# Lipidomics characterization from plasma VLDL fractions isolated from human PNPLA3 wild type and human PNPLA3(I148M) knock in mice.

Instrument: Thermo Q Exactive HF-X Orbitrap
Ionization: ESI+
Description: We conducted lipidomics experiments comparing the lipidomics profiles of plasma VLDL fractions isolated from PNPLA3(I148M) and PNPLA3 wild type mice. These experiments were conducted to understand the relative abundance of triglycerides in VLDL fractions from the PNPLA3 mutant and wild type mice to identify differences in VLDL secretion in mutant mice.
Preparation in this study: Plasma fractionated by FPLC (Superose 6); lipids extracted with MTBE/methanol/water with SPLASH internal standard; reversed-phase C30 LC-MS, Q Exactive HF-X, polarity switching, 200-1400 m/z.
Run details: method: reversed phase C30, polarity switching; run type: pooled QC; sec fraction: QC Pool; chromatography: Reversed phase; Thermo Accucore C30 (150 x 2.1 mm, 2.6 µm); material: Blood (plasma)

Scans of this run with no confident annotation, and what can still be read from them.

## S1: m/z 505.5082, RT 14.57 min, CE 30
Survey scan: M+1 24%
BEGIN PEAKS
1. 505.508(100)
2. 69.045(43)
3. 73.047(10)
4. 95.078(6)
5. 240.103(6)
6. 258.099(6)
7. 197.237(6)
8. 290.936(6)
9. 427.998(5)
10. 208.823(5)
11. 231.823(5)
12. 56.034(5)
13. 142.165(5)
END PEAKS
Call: Low-mass fragments fit 69.045 C3H5N2+. Candidate ion formulas, none certain: C33H65N2O+ (score 0.14, explains 20%). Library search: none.

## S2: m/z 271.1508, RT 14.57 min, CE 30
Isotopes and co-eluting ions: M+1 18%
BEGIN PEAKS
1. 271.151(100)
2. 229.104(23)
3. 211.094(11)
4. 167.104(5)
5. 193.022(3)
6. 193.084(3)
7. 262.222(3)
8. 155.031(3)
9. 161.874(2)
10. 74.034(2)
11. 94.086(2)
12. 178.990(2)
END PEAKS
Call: Mass differences fit C3H6 to 229.104. Formula: undetermined. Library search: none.

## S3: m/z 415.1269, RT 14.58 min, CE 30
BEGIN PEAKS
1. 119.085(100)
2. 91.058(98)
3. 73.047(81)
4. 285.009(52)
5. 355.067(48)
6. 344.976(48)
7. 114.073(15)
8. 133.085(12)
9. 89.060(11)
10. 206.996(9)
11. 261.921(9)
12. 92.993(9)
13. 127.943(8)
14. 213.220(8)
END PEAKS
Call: Likely siloxane background ion. Estimated probability 0.95.

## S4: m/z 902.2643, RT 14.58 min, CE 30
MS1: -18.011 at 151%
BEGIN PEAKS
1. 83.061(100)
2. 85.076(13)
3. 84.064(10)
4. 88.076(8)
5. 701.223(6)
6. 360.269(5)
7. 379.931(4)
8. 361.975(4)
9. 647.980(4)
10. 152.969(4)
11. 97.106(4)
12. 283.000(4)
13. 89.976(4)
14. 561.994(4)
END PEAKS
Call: Low-mass fragments fit 88.076 C4H10NO+, 85.076 C4H9N2+, 83.061 C4H7N2+. Formula: undetermined. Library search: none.

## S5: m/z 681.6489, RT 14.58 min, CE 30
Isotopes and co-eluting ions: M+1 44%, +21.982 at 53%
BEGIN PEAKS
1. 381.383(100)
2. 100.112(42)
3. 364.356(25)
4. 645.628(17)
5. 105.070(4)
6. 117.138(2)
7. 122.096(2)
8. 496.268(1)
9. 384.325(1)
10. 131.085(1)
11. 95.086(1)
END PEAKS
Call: Ion formula C42H85N2O4+; adduct and structure open.

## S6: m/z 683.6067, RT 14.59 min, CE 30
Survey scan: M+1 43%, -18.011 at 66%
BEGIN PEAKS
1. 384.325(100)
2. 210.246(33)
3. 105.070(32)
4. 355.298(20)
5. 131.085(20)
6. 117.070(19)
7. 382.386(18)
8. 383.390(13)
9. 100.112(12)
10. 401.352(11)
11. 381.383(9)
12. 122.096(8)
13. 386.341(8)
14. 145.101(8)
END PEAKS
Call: Low-mass fragments fit 145.101 C11H13+, 131.085 C10H11+, 122.096 C8H12N+, 117.070 C9H9+, 105.070 C8H9+, 100.112 C6H14N+. Formula: undetermined. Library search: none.

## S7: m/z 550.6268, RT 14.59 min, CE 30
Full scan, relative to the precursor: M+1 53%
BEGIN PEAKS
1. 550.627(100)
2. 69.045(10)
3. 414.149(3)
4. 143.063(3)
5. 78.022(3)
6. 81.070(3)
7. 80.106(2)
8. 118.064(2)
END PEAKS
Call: Low-mass fragments fit 81.070 C6H9+, 69.045 C3H5N2+. Formula: undetermined. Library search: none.

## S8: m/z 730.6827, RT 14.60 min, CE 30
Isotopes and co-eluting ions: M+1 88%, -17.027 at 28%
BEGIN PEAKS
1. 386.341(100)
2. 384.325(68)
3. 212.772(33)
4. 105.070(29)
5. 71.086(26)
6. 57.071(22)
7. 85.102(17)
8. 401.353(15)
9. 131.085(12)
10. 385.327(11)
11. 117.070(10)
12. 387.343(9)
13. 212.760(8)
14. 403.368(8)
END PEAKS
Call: Low-mass fragments fit 131.085 C10H11+, 117.070 C9H9+, 105.070 C8H9+, 85.102 C6H13+, 71.086 C5H11+. Formula: undetermined. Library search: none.

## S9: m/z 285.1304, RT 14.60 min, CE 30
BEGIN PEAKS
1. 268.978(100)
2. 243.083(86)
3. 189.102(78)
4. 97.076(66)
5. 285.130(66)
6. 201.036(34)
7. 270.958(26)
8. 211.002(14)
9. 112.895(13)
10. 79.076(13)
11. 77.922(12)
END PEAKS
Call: Mass differences fit C3H6 to 243.083. Low-mass fragments fit 97.076 C5H9N2+. Formula: undetermined. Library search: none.

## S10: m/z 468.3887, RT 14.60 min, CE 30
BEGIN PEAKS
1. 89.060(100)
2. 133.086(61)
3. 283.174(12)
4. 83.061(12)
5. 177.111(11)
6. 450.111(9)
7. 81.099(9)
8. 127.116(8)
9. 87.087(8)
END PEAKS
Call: Ion formula probably C24H54NO7+. The call may need more than this one scan. Estimated probability 0.82.
Possible structures for C24H50O7 [M+NH4]+ (probability): CCCCCCCCCCOCC(C)OCC(C)OCCOCCOCCOCCO (in silico), p=0.11; none of these, p=0.89

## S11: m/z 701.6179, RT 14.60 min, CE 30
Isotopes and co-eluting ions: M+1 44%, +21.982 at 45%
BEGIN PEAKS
1. 384.325(100)
2. 401.352(18)
3. 355.299(13)
4. 105.070(13) <C8H9+>
5. 131.085(11) <C10H11+>
6. 117.070(8) <C9H9+>
7. 367.299(6) <C26H39O+>
8. 145.101(4) <C11H13+>
9. 122.096(4)
10. 201.163(2)
11. 187.148(2)
12. 215.179(2)
13. 159.117(2)
14. 120.081(2)
END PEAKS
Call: Ion formula probably C44H81N2O4+. Class: Fatty Acyls. Estimated probability 0.67.
Possible structures for C44H80N2O4 [M+H]+ (probability): CCCCCCC(O)CCCCCCCCCCC(=O)NCc1cccc(CNC(=O)CCCCCCCCCCC(O)CCCCCC)c1, p=0.51; none of these, p=0.49

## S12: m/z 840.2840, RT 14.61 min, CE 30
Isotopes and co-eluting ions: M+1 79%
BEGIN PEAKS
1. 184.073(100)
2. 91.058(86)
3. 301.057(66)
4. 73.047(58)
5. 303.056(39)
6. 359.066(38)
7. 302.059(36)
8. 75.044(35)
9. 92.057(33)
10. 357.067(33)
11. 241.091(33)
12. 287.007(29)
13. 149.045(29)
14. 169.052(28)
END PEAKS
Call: Low-mass fragments fit 149.045 C5H9O5+, 75.044 C3H7O2+. Formula: undetermined. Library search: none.

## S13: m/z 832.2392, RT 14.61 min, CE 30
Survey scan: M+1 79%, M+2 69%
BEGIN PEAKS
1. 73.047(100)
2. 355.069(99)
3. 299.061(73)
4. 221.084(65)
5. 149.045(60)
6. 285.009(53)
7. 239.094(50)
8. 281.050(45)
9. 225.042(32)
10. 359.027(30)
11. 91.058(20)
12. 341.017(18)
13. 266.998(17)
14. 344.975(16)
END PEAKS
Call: Low-mass fragments fit 149.045 C5H9O5+. Formula: undetermined. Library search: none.

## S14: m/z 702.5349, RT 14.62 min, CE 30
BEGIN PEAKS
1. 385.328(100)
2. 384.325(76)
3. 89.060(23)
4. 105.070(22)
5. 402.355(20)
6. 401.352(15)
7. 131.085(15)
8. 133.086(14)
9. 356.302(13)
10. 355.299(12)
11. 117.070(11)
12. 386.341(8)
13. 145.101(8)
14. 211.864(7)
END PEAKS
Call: Ion formula probably C35H76NO12+. The call may need more than this one scan. The spectrum may be mixed.

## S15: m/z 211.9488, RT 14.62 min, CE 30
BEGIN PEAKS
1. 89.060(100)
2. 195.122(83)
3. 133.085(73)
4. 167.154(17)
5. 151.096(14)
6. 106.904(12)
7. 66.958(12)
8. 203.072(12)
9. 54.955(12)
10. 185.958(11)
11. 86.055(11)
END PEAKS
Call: Formula: undetermined. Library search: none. The spectrum may be mixed.

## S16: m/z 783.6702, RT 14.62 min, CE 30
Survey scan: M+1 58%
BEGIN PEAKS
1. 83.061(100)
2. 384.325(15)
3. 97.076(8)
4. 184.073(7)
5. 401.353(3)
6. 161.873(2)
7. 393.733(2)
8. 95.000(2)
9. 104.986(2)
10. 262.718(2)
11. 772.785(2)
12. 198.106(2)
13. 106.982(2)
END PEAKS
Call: Low-mass fragments fit 97.076 C5H9N2+, 83.061 C4H7N2+. Formula: undetermined. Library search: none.

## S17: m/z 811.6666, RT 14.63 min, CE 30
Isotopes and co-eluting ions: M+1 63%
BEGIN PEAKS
1. 184.073(100) <C5H15NO4P+>
2. 86.097(6) <C5H12N+>
3. 111.092(3)
4. 146.981(2)
5. 125.000(2)
6. 104.107(1)
END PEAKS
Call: Likely the lipid SM 42:3;O2 (C47H91N2O6P, [M+H]+). Estimated probability 0.76.

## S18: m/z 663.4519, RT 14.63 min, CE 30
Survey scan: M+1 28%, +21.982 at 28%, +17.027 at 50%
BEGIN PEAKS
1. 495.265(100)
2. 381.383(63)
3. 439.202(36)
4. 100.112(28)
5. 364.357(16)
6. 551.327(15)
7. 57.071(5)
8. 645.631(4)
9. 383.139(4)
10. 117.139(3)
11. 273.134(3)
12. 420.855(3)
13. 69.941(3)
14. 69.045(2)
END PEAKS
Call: Ion formula probably C42H64O4P+. A better scan would help confirm this.

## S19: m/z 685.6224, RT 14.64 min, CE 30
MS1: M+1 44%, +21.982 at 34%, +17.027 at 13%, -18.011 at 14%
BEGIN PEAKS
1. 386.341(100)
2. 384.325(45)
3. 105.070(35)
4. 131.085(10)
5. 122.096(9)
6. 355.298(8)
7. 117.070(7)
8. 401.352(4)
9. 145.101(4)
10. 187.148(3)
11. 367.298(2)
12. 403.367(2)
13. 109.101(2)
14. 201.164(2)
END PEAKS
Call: Ion formula probably C44H81N2O3+.

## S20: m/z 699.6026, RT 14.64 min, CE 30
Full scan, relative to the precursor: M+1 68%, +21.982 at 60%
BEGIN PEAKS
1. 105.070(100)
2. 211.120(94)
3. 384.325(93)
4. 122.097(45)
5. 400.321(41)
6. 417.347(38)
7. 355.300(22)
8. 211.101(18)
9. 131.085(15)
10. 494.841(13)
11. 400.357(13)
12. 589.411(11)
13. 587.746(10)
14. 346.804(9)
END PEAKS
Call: Candidate ion formulas, none certain: C44H79N2O4+ (score 0.78, explains 70%). If right, neutral C44H78N2O4, [M+H]+. Under C44H79N2O4+: assigned ions: 417.347 C26H45N2O2+, 400.357 C27H46NO+, 400.321 C26H42NO2+, 355.300 C25H39O+, 131.085 C10H11+, 122.097 C8H12N+, 105.070 C8H9+. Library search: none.

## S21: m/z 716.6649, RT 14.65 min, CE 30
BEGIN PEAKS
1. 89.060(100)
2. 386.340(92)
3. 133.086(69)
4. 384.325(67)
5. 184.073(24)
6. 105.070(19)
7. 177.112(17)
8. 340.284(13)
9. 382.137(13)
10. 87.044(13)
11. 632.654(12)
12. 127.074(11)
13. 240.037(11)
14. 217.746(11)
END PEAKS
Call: Low-mass fragments fit 133.086 C6H13O3+, 105.070 C8H9+, 89.060 C4H9O2+, 87.044 C4H7O2+. Formula: undetermined. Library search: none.

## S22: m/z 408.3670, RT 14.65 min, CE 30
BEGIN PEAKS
1. 89.060(100)
2. 195.123(60) <C8H19O5+>
3. 133.086(56)
4. 81.019(43) <CH5O4+>
5. 250.177(16)
6. 107.070(16) <C4H11O3+>
7. 384.438(13)
8. 185.210(13)
END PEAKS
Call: C22H50NO5+; most likely C22H46O5 as [M+NH4]+. No structure assigned. Class: Organooxygen compounds. Estimated probability 0.80.
Possible structures for C22H46O5 [M+NH4]+ (probability): 2-[2-[2-(2-tetradecoxyethoxy)ethoxy]ethoxy]ethanol, CCCCCCCCCCCCCCOCCOCCOCCOCCO, p=0.15; CCCCCCCCCCCCC(C)OCCOCCOCCOCCO (in silico), p=0.03; none of these, p=0.82

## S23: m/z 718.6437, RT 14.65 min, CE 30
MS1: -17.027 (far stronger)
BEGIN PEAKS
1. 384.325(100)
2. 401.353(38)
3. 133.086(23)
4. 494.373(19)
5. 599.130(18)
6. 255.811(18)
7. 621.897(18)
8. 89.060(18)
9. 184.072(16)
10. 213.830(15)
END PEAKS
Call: Low-mass fragments fit 133.086 C6H13O3+, 89.060 C4H9O2+. Formula: undetermined. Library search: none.

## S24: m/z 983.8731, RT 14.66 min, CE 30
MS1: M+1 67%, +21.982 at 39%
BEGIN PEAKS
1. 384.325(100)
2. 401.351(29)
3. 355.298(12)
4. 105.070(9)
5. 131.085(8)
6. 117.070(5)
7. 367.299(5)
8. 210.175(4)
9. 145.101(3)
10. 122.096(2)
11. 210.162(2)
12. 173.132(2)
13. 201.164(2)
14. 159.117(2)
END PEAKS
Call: Low-mass fragments fit 131.085 C10H11+, 105.070 C8H9+. Formula: undetermined. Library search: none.

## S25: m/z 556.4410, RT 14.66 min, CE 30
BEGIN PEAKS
1. 89.060(100) <C4H9O2+>
2. 133.086(53) <C6H13O3+>
3. 177.112(10) <C8H17O4+>
4. 94.064(8)
5. 244.987(7)
6. 133.836(7)
7. 438.153(7)
8. 54.042(7)
END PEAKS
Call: Tentatively Octaethylene glycol monododecyl ether, CCCCCCCCCCCCOCCOCCOCCOCCOCCOCCOCCOCCO or a related isomer (C28H58O9, [M+NH4]+). Estimated probability 0.52.
Possible structures for C28H58O9 [M+NH4]+ (probability): Octaethylene glycol monododecyl ether, CCCCCCCCCCCCOCCOCCOCCOCCOCCOCCOCCOCCO, p=0.44; none of these, p=0.56

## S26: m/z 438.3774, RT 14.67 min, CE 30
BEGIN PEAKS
1. 89.060(100)
2. 133.086(74)
3. 239.148(29) <C10H23O6+>
4. 177.112(10)
5. 151.097(7) <C6H15O4+>
6. 295.187(6)
7. 283.025(6)
8. 114.921(6)
9. 78.876(5)
10. 79.895(5)
11. 350.244(5)
12. 214.930(5)
13. 109.957(5)
14. 109.108(5)
END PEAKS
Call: C23H52NO6+; most likely C23H48O6 as [M+NH4]+. No structure assigned. Class: Organooxygen compounds. Estimated probability 0.87.
Possible structures for C23H48O6 [M+NH4]+ (probability): 2-[2-[2-[2-(2-tridecoxyethoxy)ethoxy]ethoxy]ethoxy]ethanol, CCCCCCCCCCCCCOCCOCCOCCOCCOCCO, p=0.13; CCCCCCCCCCCC(C)OCCOCCOCCOCCOCCO (in silico), p=0.08; CCCCCCCC(CCCCC)OCCOCCOCCOCCOCCO, p=0.03; none of these, p=0.76

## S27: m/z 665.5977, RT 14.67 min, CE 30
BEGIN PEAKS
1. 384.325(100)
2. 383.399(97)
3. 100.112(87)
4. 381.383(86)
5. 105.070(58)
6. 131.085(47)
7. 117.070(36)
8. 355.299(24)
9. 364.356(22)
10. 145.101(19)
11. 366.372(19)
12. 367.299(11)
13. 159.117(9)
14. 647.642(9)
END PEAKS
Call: Low-mass fragments fit 159.117 C12H15+, 145.101 C11H13+, 131.085 C10H11+, 117.070 C9H9+, 105.070 C8H9+, 100.112 C6H14N+. Formula: undetermined. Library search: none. The spectrum may be mixed.

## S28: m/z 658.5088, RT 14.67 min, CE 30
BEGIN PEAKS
1. 89.060(100) <C4H9O2+>
2. 210.038(78)
3. 133.086(59) <C6H13O3+>
4. 359.313(21)
5. 358.310(16) <C24H40NO+>
6. 385.329(15)
7. 105.070(11) <C8H9+>
8. 386.341(11)
9. 210.025(10) <C5H8NO8+>
10. 384.326(9)
11. 61.981(8)
12. 177.112(7) <C8H17O4+>
13. 566.768(6)
14. 169.169(5)
END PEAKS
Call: C33H72NO11+; most likely C33H68O11 as [M+NH4]+. No structure assigned. Estimated probability 0.74.
Possible structures for C33H68O11 [M+NH4]+ (probability): C13-Alcohol-10-ethoxylate, CCCCCCCCCCCCCOCCOCCOCCOCCOCCOCCOCCOCCOCCOCCO, p=0.38; none of these, p=0.62

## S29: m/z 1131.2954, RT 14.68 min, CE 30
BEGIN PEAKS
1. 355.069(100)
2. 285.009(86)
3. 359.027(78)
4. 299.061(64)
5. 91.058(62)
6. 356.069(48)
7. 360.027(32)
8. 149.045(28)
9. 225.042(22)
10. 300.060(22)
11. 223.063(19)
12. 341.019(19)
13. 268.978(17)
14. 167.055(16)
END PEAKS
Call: Likely siloxane background ion. Estimated probability 0.95.
